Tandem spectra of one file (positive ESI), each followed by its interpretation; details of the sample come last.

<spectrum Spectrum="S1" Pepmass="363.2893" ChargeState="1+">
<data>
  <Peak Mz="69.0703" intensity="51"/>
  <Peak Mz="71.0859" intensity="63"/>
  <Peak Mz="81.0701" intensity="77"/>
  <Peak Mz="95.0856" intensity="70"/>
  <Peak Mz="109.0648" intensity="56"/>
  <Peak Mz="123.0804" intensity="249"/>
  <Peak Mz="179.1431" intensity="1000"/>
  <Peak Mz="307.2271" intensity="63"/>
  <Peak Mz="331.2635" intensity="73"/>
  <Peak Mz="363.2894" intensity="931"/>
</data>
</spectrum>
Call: [M+H]+ of C23H38O3; a weak lead is methyl 11-(3,4-dimethyl-5-pentylfuran-2-yl)undec-10-enoate, CCCCCc1oc(C=CCCCCCCCCC(=O)OC)c(C)c1C or something close to it. (p = 0.57). RT 8.9 min.
Annotated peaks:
  363.2894: C23H39O3+ precursor
  331.2635: C22H35O2+
  307.2271: C19H31O3+
  179.1431: C12H19O+
  123.0804: C8H11O+
  109.0648: C7H9O+
  95.0856: C7H11+
  81.0701: C6H9+
  71.0859: C5H11+
  69.0703: C5H9+
Structure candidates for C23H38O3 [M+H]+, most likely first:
  methyl 11-(3,4-dimethyl-5-pentylfuran-2-yl)undec-10-enoate, CCCCCc1oc(C=CCCCCCCCCC(=O)OC)c(C)c1C: 0.57
  something else: 0.43

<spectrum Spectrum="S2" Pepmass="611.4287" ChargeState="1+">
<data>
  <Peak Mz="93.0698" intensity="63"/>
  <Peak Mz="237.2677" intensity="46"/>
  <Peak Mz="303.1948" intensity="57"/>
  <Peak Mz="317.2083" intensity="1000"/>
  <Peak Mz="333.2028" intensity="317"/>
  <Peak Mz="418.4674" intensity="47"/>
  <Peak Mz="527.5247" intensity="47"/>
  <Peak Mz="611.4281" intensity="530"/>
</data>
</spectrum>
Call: Ion formula probably C36H60NaO6+. (p = 0.82). RT 8.9 min.
Annotated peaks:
  611.4281: C36H60NaO6+ precursor
  333.2028: C18H30NaO4+
  317.2083: C18H30NaO3+
  303.1948: C19H27O3+
  93.0698: C7H9+

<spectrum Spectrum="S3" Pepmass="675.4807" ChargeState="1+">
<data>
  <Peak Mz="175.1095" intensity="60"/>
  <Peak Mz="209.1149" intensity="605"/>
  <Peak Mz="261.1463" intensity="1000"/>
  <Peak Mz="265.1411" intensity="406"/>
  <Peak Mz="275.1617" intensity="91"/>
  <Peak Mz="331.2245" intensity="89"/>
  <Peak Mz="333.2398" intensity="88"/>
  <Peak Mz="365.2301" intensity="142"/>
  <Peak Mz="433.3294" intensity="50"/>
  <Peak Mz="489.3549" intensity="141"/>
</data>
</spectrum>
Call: Ion formula probably C38H68NaO8+. (p = 0.67). RT 9.0 min.
Annotated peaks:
  489.3549: C28H50NaO5+
  433.3294: C25H46NaO4+
  365.2301: C19H34NaO5+
  333.2398: C19H34NaO3+
  331.2245: C19H32NaO3+
  275.1617: C15H24NaO3+
  265.1411: C13H22NaO4+
  261.1463: C14H22NaO3+
  209.1149: C10H18NaO3+
  175.1095: C10H16NaO+

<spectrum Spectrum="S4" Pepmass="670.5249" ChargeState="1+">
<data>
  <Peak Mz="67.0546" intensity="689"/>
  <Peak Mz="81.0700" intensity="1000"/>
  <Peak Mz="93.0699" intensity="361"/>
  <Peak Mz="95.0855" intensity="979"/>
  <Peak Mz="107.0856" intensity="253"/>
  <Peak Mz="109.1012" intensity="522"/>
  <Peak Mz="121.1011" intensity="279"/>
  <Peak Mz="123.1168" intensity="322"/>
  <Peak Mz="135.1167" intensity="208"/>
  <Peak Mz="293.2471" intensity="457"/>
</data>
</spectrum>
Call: Ion C38H72NO8+, likely [M+NH4]+ of C38H68O8; structure open. (p = 0.77). RT 9.0 min.
Annotated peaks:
  293.2471: C19H33O2+
  123.1168: C9H15+
  109.1012: C8H13+
  107.0856: C8H11+
  95.0855: C7H11+
  93.0699: C7H9+
  81.0700: C6H9+
  67.0546: C5H7+

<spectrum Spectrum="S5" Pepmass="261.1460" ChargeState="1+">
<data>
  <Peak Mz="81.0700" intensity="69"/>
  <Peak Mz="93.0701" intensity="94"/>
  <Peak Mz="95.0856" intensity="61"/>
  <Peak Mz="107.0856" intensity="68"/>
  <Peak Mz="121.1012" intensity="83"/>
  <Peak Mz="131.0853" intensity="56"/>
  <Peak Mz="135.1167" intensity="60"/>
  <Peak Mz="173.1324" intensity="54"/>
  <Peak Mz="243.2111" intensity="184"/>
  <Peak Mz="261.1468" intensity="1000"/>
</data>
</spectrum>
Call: Ion formula probably C14H22NaO3+. (p = 0.54). RT 9.0 min.
Annotated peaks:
  261.1468: C14H22NaO3+ precursor
  173.1324: C13H17+
  107.0856: C8H11+
  95.0856: C7H11+
  93.0701: C7H9+
  81.0700: C6H9+

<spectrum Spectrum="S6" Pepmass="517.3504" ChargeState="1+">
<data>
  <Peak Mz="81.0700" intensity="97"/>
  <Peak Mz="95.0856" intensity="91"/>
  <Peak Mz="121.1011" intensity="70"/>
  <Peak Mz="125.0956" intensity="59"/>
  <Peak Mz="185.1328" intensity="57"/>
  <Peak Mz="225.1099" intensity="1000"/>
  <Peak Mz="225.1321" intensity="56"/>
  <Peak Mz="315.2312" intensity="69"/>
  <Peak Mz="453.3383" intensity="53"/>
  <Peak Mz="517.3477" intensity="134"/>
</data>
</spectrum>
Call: Ion formula probably C29H50NaO6+. This scan alone may not settle the call. (p = 0.83). RT 9.0 min.
Annotated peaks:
  517.3477: C29H50NaO6+ precursor
  315.2312: C21H31O2+
  225.1099: C10H18NaO4+
  185.1328: C14H17+
  125.0956: C8H13O+
  95.0856: C7H11+
  81.0700: C6H9+

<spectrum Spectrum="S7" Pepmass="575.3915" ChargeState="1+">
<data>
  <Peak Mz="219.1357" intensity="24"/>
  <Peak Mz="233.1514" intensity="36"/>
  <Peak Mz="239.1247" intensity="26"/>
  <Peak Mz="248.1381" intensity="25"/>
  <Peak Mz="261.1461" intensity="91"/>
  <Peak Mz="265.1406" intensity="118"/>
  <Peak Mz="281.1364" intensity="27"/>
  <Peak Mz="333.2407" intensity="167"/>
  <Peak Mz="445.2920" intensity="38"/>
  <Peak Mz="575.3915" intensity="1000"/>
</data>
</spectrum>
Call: Ion formula probably C32H56NaO7+. This ion alone may not settle the call. (p = 0.70). RT 9.0 min.
Annotated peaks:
  575.3915: C32H56NaO7+ precursor
  445.2920: C25H42NaO5+
  333.2407: C19H34NaO3+
  281.1364: C13H22NaO5+
  265.1406: C13H22NaO4+
  261.1461: C14H22NaO3+
  239.1247: C11H20NaO4+
  233.1514: C13H22NaO2+
  219.1357: C12H20NaO2+

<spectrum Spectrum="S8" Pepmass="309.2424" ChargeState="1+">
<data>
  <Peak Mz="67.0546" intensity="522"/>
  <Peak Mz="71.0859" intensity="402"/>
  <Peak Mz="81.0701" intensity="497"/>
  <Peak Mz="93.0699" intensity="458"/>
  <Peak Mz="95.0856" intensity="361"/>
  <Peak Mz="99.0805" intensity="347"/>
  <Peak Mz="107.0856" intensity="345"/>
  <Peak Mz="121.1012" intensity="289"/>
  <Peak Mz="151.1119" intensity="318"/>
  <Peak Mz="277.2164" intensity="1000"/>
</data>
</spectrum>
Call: Tentatively the lipid FA 18:3;O methyl ester (C19H32O3, [M+H]+). (p = 0.63). RT 9.1 min.
Annotated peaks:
  277.2164: C18H29O2+
  151.1119: C10H15O+
  107.0856: C8H11+
  99.0805: C6H11O+
  95.0856: C7H11+
  93.0699: C7H9+
  81.0701: C6H9+
  71.0859: C5H11+
  67.0546: C5H7+

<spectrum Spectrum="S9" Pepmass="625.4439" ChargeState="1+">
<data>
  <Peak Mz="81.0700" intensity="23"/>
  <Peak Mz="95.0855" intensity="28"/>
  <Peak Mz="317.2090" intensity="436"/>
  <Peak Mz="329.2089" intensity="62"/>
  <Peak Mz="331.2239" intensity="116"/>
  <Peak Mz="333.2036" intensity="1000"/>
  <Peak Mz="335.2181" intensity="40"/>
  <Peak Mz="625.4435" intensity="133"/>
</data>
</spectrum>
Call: Ion formula probably C37H62NaO6+. This ion alone may not settle the call. (p = 0.68). RT 9.1 min.
Annotated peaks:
  625.4435: C37H62NaO6+ precursor
  333.2036: C18H30NaO4+
  331.2239: C19H32NaO3+
  329.2089: C19H30NaO3+
  317.2090: C18H30NaO3+

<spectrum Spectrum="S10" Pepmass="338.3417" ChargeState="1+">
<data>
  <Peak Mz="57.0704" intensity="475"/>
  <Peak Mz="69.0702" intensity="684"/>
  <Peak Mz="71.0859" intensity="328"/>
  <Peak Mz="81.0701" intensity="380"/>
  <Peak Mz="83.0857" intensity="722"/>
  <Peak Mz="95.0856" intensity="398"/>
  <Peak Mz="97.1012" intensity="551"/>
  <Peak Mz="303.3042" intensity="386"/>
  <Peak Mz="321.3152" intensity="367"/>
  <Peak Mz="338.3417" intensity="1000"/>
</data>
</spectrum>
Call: Ion C22H44NO+, likely [M+H]+ of C22H43NO; structure open. (p = 0.95). RT 9.2 min.
Annotated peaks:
  338.3417: C22H44NO+ precursor
  321.3152: C22H41O+
  303.3042: C22H39+
  97.1012: C7H13+
  95.0856: C7H11+
  83.0857: C6H11+
  81.0701: C6H9+
  71.0859: C5H11+
  69.0702: C5H9+
  57.0704: C4H9+

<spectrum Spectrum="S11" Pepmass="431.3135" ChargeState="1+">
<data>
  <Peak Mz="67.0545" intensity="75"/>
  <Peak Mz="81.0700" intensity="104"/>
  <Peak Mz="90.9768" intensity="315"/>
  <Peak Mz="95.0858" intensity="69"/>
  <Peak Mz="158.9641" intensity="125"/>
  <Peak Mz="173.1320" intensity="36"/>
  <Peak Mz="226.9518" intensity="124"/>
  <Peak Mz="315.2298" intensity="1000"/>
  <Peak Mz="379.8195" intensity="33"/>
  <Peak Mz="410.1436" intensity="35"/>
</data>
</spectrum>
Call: Ion formula probably C25H44NaO4+. This ion alone may not settle the call. (p = 0.59). RT 9.2 min.
Annotated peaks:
  315.2298: C19H32NaO2+
  95.0858: C7H11+
  81.0700: C6H9+
  67.0545: C5H7+

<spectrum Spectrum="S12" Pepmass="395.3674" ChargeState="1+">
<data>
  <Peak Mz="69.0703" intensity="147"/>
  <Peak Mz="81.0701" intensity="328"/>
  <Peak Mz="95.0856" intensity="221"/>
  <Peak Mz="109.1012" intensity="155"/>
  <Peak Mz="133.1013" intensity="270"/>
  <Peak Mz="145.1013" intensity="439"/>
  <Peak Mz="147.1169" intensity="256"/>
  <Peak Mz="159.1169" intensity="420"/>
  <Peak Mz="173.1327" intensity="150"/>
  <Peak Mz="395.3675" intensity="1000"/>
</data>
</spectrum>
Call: Ion C29H47+, likely [M+H-2H2O]+ of C29H50O2; structure open. (p = 0.86). RT 9.2 min.
Annotated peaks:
  395.3675: C29H47+ precursor
  173.1327: C13H17+
  159.1169: C12H15+
  109.1012: C8H13+
  95.0856: C7H11+
  81.0701: C6H9+
  69.0703: C5H9+

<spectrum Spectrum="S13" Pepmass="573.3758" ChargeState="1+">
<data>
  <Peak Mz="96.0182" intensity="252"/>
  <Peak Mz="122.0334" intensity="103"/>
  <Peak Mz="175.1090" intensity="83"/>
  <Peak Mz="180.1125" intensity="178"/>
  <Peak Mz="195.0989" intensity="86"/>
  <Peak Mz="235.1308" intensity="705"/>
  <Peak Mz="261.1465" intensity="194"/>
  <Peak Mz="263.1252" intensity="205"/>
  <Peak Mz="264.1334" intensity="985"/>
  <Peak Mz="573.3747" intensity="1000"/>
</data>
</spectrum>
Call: Formula candidates: C32H54NaO7+ (score 0.26, explains 91%). RT 9.2 min.

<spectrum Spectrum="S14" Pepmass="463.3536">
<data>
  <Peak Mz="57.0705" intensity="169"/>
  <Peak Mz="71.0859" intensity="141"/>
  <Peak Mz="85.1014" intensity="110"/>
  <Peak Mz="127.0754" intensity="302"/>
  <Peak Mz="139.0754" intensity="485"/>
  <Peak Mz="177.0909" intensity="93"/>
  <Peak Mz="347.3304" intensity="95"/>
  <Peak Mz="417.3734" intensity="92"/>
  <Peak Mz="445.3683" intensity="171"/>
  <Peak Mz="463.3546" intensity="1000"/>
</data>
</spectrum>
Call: Fragments with one fitting formula: 139.0754 C8H11O2+, 127.0754 C7H11O2+, 85.1014 C6H13+, 71.0859 C5H11+. RT 9.3 min.

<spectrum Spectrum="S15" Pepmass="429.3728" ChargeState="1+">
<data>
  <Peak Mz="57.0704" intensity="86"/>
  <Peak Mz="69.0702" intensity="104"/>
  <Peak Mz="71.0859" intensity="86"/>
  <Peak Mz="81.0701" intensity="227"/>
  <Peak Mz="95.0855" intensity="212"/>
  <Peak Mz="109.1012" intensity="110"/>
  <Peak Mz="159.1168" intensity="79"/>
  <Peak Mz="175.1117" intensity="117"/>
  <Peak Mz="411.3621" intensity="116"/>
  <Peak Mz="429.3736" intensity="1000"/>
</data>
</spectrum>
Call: [M+H]+ of C29H48O2; a weak lead is CCC(CCC(C)C1CCC2C3C(=O)C=C4CC(O)CCC4(C)C3CCC12C)C(C)C or something close to it. (p = 0.51). RT 9.3 min.
Annotated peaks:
  429.3736: C29H49O2+ precursor
  411.3621: C29H47O+
  175.1117: C12H15O+
  159.1168: C12H15+
  109.1012: C8H13+
  95.0855: C7H11+
  81.0701: C6H9+
  71.0859: C5H11+
  69.0702: C5H9+
  57.0704: C4H9+
Structure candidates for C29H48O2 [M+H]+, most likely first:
  CCC(CCC(C)C1CCC2C3C(=O)C=C4CC(O)CCC4(C)C3CCC12C)C(C)C: 0.40
  Stigmastane-3,6-dione, CCC(CCC(C)C1CCC2C3CC(=O)C4CC(=O)CCC4(C)C3CCC12C)C(C)C: 0.08
  CCC(CCC(C)C1CCC2C3C(C=O)=C4CC(O)CCC4(C)C3CCC12C)C(C)C: 0.04
  CCC(CCC(C)C1CCC2C3C(=O)C(=O)C4CCCCC4(C)C3CCC12C)C(C)C: 0.03
  something else: 0.45

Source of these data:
Source given for the study: environmental samples
Acquired on: Q Exactive
Method: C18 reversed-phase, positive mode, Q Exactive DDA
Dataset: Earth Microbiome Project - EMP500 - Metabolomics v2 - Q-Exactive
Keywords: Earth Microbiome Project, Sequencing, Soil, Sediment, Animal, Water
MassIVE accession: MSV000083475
